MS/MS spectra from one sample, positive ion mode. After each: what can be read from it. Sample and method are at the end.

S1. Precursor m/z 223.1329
{"mz": 83.0496, "int": 9} "C5H7O+ loss of C8H12O2", {"mz": 123.0807, "int": 6} "C8H11O+ loss of C5H8O2", {"mz": 137.0960, "int": 7} "C9H13O+ loss of C4H6O2", {"mz": 161.0963, "int": 8} "C11H13O+ loss of C2H6O2", {"mz": 163.1117, "int": 8} "C11H15O+ loss of C2H4O2", {"mz": 165.0909, "int": 9} "C10H13O2+ loss of C3H6O", {"mz": 177.1276, "int": 15} "C12H17O+ loss of CH2O2", {"mz": 179.1067, "int": 43} "C11H15O2+ loss of C2H4O"
{"mz": 205.1222, "int": 21} "C13H17O2+ loss of H2O", {"mz": 223.1328, "int": 100} "C13H19O3+ precursor"
Result: Ion C13H19O3+, likely [M+H]+ of C13H18O3; structure open. Observed at 265 s.

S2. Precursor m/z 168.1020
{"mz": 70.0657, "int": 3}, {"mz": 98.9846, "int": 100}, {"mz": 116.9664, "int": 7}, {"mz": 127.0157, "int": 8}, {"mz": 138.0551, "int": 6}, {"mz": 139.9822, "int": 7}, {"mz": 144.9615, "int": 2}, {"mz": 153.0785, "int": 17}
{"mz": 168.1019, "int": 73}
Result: Ion formula probably C9H14NO2+. The call may need more than this one scan. Much of the strong signal is not assigned to this ion. Observed at 267 s.

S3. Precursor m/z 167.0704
{"mz": 65.0392, "int": 7} "C5H5+ loss of C4H6O3", {"mz": 84.9603, "int": 14}, {"mz": 93.0340, "int": 25} "C6H5O+ loss of C3H6O2", {"mz": 93.0703, "int": 9} "C7H9+ loss of C2H2O3", {"mz": 107.0860, "int": 12}, {"mz": 109.0650, "int": 7} "C7H9O+ loss of C2H2O2", {"mz": 111.0444, "int": 100} "C6H7O2+ loss of C3H4O", {"mz": 121.1012, "int": 7}
{"mz": 139.0754, "int": 31} "C8H11O2+ loss of CO", {"mz": 167.0701, "int": 21} "C9H11O3+ precursor"
Result: [M+H]+ of C9H10O3, probably 3-Ethoxy-4-hydroxybenzaldehyde, CCOc1cc(C=O)ccc1O. Observed at 278 s.
Ranked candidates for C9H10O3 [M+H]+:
  3-Ethoxy-4-hydroxybenzaldehyde, CCOc1cc(C=O)ccc1O 0.72
  none of these 0.28

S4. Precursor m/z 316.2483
{"mz": 52.0379, "int": 5}, {"mz": 57.0705, "int": 7} "C4H9+", {"mz": 74.0971, "int": 100} "C4H12N+", {"mz": 298.1095, "int": 6}, {"mz": 298.1492, "int": 6}
Result: Ion formula probably C17H34NO4+. Observed at 279 s.

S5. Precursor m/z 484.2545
{"mz": 57.0706, "int": 10} "C4H9+", {"mz": 74.0971, "int": 100}, {"mz": 89.0602, "int": 26} "C4H9O2+", {"mz": 116.1563, "int": 2}, {"mz": 133.0861, "int": 6} "C6H13O3+", {"mz": 172.1740, "int": 2}, {"mz": 177.1120, "int": 3}, {"mz": 303.3176, "int": 4}
{"mz": 319.7385, "int": 2}
Result: Ion formula probably C24H38NO9+. The call may need more than this one scan. Observed at 291 s.

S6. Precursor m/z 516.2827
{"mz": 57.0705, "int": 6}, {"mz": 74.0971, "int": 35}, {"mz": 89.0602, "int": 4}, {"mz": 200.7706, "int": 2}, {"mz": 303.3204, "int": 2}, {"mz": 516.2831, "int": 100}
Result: Low-mass fragments fit 89.0602 C4H9O2+, 74.0971 C4H12N+, 57.0705 C4H9+. Observed at 296 s.

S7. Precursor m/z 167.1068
{"mz": 79.0550, "int": 22} "C6H7+ loss of C4H8O2", {"mz": 81.0705, "int": 40} "C6H9+ loss of C4H6O2", {"mz": 84.9604, "int": 100}, {"mz": 93.0704, "int": 31} "C7H9+ loss of C3H6O2", {"mz": 107.0860, "int": 90} "C8H11+ loss of C2H4O2", {"mz": 109.0652, "int": 97} "C7H9O+ loss of C3H6O", {"mz": 121.1015, "int": 50} "C9H13+ loss of CH2O2", {"mz": 125.0964, "int": 54} "C8H13O+ loss of C2H2O"
{"mz": 149.0965, "int": 57} "C10H13O+ loss of H2O", {"mz": 167.1068, "int": 81} "C10H15O2+ precursor"
Result: Ion formula C10H15O2+; adduct and structure open. Observed at 304 s.

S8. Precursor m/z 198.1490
{"mz": 69.0706, "int": 99} "C5H9+ loss of C6H11NO2", {"mz": 79.0549, "int": 23} "C6H7+ loss of C5H13NO2", {"mz": 81.0705, "int": 24} "C6H9+ loss of C5H11NO2", {"mz": 93.0704, "int": 41} "C7H9+ loss of C4H11NO2", {"mz": 97.0653, "int": 36} "C6H9O+ loss of C5H11NO", {"mz": 107.0860, "int": 40} "C8H11+ loss of C3H9NO2", {"mz": 135.1170, "int": 100} "C10H15+ loss of CH5NO2", {"mz": 152.1436, "int": 79} "C10H18N+ loss of CH2O2"
{"mz": 153.1275, "int": 39} "C10H17O+ loss of CH3NO", {"mz": 198.1491, "int": 99} "C11H20NO2+ precursor"
Result: Ion formula probably C11H20NO2+. Observed at 309 s.

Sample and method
Source given for the study: environmental samples
Instrument: Q Exactive HF
Preparation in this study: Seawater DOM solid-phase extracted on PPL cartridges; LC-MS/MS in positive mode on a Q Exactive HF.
Study design: Dissolved organic matter extracted from seawater by PPL solid-phase extraction was profiled by untargeted LC-MS/MS in positive mode. Samples include ocean casts and shipboard incubation experiments (E1-E3) with time zero and final or later time points.
Sample: material: seawater dissolved organic matter; extract: PPL solid-phase extraction; setting: incubation experiment E2; method: LC-MS/MS positive mode, Q Exactive HF
Data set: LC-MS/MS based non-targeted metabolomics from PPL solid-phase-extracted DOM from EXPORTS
Keywords: DOM, LC-MS/MS
